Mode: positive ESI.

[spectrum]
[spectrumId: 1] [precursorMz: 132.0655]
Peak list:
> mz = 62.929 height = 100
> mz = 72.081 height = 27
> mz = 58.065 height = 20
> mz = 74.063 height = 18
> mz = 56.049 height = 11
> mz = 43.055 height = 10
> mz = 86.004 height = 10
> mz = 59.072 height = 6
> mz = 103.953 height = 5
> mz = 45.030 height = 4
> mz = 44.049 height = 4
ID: Neutral losses: C2H2O3 to 58.065. Composition C5H10NO3+; not identified further. A better scan would help confirm this. Much of the strong signal is not assigned to this ion. Retention time: 3675 s.

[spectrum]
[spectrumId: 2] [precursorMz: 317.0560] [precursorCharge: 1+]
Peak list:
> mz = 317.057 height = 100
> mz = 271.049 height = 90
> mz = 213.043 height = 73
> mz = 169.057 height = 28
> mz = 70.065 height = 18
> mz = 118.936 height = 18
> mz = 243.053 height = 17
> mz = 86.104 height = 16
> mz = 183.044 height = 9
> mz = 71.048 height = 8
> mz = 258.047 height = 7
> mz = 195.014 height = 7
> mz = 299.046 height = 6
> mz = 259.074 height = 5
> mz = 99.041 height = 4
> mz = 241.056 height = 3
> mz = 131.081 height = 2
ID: Neutral losses: CH2O2 to 271.049. Small ions: 70.065 C4H8N+. Often a marker: 70.065 (proline immonium); isomers are possible. Candidate ion formulas, none certain: C10H13N4O6S+ (72% of fragment height). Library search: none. Retention time: 3691 s.

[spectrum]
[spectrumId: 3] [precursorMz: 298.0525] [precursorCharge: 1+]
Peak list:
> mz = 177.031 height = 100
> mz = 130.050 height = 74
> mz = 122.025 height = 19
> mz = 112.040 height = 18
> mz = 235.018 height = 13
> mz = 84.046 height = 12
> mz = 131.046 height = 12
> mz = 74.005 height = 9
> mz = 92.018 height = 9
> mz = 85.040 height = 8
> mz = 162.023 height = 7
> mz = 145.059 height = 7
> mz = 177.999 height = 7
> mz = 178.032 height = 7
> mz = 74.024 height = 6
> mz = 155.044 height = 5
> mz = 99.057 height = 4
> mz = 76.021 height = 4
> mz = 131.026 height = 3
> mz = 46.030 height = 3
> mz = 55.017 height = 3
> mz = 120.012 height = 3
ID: Small ions: 130.050 C5H8NO3+, 85.040 C3H5N2O+, 74.024 C2H4NO2+. No confident formula. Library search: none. Retention time: 3667 s.

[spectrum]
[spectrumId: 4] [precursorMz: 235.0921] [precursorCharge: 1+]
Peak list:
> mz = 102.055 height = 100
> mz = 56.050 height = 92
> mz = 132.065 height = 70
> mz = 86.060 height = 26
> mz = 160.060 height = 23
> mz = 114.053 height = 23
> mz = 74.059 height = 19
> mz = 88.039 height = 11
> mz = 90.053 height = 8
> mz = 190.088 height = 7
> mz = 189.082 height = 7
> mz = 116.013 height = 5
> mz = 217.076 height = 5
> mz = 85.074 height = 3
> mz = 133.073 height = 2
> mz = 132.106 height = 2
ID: Neutral losses: C2H5NO2 to 160.060. [M+H]+ of C8H14N2O6; best candidate, uncertain: Ethylenediaminetriacetic acid, O=C(O)CNCCN(CC(=O)O)CC(=O)O. Likely class: Carboxylic acids and derivatives. Retention time: 3659 s.
Candidates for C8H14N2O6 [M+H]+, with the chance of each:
  Ethylenediaminetriacetic acid, O=C(O)CNCCN(CC(=O)O)CC(=O)O 0.69
  none of these 0.31

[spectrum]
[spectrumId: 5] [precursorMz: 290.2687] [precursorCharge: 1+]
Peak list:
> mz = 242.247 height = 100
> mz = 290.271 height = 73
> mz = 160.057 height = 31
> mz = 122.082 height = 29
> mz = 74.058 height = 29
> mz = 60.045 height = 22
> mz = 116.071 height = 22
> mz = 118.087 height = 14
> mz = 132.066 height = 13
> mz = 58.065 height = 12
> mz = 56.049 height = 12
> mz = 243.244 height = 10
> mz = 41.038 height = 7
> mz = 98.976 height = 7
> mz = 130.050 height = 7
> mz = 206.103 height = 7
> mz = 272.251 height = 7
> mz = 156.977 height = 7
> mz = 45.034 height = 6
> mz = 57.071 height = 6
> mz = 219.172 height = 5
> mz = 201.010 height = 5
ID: Small ions: 122.082 C4H12NO3+, 118.087 C5H12NO2+, 60.045 C2H6NO+. No confident formula. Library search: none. Retention time: 3685 s.

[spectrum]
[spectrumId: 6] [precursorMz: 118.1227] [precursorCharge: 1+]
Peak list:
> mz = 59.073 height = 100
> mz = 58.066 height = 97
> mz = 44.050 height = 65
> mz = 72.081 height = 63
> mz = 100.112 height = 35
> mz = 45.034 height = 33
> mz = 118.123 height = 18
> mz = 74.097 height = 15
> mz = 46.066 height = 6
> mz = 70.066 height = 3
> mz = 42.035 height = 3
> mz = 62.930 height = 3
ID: Neutral losses: H2O to 100.112, C2H6O to 72.081. [M+H]+ of C6H15NO, probably N,N-Diethylethanolamine, CCN(CC)CCO. Likely class: Organonitrogen compounds. Retention time: 3636 s.
Candidates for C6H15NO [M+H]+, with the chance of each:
  N,N-Diethylethanolamine, CCN(CC)CCO 0.80
  none of these 0.20

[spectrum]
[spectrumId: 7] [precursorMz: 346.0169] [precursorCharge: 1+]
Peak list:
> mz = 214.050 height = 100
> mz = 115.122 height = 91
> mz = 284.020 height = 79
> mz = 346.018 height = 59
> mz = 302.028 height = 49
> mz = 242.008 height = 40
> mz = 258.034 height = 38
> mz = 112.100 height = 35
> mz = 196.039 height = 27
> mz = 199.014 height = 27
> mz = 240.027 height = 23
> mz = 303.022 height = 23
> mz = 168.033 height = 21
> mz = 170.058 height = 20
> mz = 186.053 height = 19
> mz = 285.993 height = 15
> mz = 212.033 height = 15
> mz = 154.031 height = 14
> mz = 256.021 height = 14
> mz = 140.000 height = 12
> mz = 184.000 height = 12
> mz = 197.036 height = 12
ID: Small ions: 115.122 C6H15N2+. No confident formula. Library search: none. Retention time: 3666 s.

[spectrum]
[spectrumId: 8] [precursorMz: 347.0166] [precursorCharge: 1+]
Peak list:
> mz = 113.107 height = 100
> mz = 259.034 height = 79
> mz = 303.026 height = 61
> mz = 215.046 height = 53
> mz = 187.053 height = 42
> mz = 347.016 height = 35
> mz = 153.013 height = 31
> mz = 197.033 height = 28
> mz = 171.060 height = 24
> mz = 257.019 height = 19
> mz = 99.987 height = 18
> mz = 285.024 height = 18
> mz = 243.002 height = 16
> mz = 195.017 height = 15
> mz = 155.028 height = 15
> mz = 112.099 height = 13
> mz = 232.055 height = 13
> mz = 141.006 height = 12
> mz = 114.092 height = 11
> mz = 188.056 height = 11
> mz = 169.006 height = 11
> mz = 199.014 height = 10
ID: Neutral losses: CO2 to 303.026. Small ions: 114.092 C6H12NO+, 113.107 C6H13N2+. No confident formula. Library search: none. Retention time: 3683 s.

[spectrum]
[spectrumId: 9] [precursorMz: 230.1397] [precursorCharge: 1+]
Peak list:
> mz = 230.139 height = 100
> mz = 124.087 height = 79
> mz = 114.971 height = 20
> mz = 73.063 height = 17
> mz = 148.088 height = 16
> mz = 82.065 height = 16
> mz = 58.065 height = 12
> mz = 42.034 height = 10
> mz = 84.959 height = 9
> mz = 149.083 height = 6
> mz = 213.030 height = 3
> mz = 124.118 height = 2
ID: Ion formula probably C12H16N5+. A better scan would help confirm this. Retention time: 3661 s.

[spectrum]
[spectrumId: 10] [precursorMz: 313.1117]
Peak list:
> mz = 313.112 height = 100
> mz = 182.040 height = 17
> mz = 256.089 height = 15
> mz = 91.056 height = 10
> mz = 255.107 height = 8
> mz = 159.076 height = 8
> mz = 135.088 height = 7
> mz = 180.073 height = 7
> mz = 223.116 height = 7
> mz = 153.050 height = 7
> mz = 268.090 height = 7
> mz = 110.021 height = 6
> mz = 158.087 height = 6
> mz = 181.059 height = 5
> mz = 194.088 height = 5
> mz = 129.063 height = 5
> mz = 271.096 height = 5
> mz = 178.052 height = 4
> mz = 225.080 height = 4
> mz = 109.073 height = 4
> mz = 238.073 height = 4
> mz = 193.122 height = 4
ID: Neutral losses: CH3NO to 268.090. Small ions: 159.076 C6H11N2O3+. No confident formula. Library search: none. Retention time: 3679 s.

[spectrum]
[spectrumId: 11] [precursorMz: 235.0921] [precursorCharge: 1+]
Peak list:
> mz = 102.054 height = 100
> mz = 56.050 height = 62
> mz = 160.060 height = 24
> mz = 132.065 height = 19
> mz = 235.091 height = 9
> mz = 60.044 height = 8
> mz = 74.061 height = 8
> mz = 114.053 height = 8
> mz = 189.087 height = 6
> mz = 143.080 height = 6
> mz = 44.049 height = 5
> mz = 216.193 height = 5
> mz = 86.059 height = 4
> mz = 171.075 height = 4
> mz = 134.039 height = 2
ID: Neutral losses: C2H5NO2 to 160.060. [M+H]+ of C8H14N2O6; best candidate, uncertain: Ethylenediaminetriacetic acid, O=C(O)CNCCN(CC(=O)O)CC(=O)O. A better scan would help confirm this. Retention time: 3691 s.
Candidates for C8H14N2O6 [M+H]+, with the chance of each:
  Ethylenediaminetriacetic acid, O=C(O)CNCCN(CC(=O)O)CC(=O)O 0.62
  none of these 0.38

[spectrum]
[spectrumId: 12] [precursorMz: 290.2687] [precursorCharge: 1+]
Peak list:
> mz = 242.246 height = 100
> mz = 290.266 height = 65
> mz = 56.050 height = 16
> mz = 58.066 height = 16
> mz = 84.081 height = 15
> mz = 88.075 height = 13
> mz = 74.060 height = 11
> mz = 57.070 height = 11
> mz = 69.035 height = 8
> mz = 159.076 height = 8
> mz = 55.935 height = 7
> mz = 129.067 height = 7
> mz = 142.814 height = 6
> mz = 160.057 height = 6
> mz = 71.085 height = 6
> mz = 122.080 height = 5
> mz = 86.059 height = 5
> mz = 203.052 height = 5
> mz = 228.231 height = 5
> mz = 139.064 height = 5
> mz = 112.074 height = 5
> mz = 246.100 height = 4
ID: Small ions: 84.081 C5H10N+, 58.066 C3H8N+, 56.050 C3H6N+. Candidate ion formulas, none certain: C16H36NO3+ (58% of fragment height). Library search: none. Retention time: 3646 s.

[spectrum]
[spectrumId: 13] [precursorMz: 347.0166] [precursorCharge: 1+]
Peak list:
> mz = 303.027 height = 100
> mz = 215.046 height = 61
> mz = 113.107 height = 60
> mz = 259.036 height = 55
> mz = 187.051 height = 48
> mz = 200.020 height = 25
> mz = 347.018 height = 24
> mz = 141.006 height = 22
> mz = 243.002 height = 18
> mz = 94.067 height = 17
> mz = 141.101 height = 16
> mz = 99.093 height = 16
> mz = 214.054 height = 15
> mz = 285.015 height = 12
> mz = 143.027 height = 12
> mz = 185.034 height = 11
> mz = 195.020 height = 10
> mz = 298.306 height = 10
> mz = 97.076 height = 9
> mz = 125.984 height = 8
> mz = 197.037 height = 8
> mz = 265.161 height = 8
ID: Neutral losses: CO2 to 303.027. Small ions: 113.107 C6H13N2+, 97.076 C5H9N2+. No confident formula. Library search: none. Retention time: 3651 s.

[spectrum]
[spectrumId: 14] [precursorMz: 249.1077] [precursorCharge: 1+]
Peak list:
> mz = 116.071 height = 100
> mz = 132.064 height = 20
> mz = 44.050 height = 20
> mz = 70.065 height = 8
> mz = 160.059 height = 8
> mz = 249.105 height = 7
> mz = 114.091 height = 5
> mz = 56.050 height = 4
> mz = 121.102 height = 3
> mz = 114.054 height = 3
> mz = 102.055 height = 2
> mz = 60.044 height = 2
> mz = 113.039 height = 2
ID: [M+H]+ of C9H16N2O6; best candidate, uncertain: 2-[2-[bis(carboxymethyl)amino]ethyl-methylamino]acetic acid, CN(CCN(CC(=O)O)CC(=O)O)CC(=O)O. Likely class: Carboxylic acids and derivatives. A better scan would help confirm this. Retention time: 3637 s.
Candidates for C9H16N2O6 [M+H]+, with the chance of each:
  2-[2-[bis(carboxymethyl)amino]ethyl-methylamino]acetic acid, CN(CCN(CC(=O)O)CC(=O)O)CC(=O)O 0.61
  none of these 0.39

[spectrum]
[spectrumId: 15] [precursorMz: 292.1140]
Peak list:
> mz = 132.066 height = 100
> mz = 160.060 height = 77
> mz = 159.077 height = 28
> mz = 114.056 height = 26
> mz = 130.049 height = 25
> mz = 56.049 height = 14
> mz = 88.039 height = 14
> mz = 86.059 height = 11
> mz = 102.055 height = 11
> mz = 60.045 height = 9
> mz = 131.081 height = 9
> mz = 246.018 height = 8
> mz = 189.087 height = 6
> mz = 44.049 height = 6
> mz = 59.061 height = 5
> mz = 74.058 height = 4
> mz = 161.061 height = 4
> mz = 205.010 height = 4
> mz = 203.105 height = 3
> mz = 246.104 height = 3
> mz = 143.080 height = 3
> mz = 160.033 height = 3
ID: [M+H]+ of C10H17N3O7; best candidate, uncertain: NC(=O)CN(CCN(CC(=O)O)CC(=O)O)CC(=O)O. Likely class: Carboxylic acids and derivatives. Retention time: 3670 s.
Candidates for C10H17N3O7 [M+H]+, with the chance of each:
  NC(=O)CN(CCN(CC(=O)O)CC(=O)O)CC(=O)O 0.67
  none of these 0.33

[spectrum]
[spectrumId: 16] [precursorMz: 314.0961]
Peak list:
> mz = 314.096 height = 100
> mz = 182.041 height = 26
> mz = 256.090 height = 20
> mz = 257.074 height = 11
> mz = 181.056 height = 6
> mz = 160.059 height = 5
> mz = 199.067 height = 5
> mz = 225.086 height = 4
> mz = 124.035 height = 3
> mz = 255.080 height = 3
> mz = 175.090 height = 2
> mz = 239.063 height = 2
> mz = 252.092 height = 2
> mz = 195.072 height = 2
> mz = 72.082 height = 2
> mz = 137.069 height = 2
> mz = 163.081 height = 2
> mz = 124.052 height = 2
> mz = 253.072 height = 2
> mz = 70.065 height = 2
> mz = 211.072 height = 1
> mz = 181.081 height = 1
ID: C10H17N3NaO7+; most likely C10H17N3O7 as [M+Na]+. No structure assigned. Likely class: Carboxylic acids and derivatives. Retention time: 3665 s.
Candidates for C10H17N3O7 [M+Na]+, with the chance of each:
  NC(=O)CN(CCN(CC(=O)O)CC(=O)O)CC(=O)O 0.53
  O=C(O)CNC(=O)CNCCN(CC(=O)O)CC(=O)O (in silico) 0.04
  none of these 0.43

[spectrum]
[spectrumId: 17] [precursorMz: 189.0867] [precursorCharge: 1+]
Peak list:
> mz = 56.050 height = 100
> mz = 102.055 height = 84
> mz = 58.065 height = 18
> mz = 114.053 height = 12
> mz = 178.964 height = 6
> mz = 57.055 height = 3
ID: Neutral losses: C2H5NO2 to 114.053. C7H13N2O4+; most likely C7H12N2O4 as [M+H]+. No structure assigned. Retention time: 3638 s.
Candidates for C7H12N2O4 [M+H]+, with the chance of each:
  2-[3-(carboxymethyl)imidazolidin-1-yl]acetic acid, O=C(O)CN1CCN(CC(=O)O)C1 0.15
  none of these 0.85

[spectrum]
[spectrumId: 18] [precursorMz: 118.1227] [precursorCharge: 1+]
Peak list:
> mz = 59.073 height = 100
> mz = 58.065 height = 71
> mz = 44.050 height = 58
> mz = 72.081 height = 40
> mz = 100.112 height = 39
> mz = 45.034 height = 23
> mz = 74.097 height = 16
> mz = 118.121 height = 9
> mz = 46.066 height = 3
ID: Neutral losses: H2O to 100.112, C2H6O to 72.081. [M+H]+ of C6H15NO, probably N,N-Diethylethanolamine, CCN(CC)CCO. Retention time: 3669 s.
Candidates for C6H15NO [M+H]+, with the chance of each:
  N,N-Diethylethanolamine, CCN(CC)CCO 0.80
  none of these 0.20

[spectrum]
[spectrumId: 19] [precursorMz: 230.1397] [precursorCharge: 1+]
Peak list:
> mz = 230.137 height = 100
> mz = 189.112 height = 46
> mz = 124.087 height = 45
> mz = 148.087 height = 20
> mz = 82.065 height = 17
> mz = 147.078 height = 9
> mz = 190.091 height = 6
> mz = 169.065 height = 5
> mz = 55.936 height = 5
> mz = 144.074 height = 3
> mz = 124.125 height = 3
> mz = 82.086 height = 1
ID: Small ions: 82.065 C5H8N+. Candidate ion formulas, none certain: C11H20NO4+ (65% of fragment height). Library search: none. Retention time: 3694 s.

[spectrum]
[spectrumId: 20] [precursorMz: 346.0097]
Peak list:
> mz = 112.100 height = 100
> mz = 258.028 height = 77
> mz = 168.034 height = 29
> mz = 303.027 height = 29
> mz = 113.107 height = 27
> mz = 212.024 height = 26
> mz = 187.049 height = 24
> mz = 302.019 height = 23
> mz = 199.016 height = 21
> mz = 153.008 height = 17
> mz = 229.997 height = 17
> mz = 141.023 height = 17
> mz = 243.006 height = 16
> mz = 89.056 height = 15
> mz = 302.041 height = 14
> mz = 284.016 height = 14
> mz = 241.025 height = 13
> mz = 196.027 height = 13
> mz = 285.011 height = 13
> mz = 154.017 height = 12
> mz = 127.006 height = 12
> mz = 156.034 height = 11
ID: Neutral losses: CO2 to 302.019. Small ions: 113.107 C6H13N2+. No confident formula. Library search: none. Retention time: 3652 s.

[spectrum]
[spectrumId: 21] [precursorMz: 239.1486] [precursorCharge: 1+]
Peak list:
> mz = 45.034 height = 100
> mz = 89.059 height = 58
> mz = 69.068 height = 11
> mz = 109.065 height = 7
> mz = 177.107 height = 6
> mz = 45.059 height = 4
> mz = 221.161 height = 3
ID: [M+H]+ of C10H22O6, probably pentaethylene glycol, OCCOCCOCCOCCOCCO. Retention time: 3648 s.
Candidates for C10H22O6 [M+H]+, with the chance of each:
  pentaethylene glycol, OCCOCCOCCOCCOCCO 0.77
  none of these 0.23

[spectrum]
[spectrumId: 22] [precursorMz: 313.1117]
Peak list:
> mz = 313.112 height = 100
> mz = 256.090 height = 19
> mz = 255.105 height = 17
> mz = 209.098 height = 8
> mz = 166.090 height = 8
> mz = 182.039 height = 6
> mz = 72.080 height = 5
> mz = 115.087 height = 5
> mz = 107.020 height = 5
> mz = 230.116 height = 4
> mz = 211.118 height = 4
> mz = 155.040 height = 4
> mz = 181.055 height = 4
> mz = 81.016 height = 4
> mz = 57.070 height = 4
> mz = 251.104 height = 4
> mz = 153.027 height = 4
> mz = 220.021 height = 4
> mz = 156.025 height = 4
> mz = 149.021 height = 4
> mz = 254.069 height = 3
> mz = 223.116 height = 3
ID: Ion formula probably C10H18N4NaO6+. Retention time: 3640 s.

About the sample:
Species: Homo sapiens
Acquired on: 6545 Q-TOF LC/MS
Dose: 12 uL injection
Project: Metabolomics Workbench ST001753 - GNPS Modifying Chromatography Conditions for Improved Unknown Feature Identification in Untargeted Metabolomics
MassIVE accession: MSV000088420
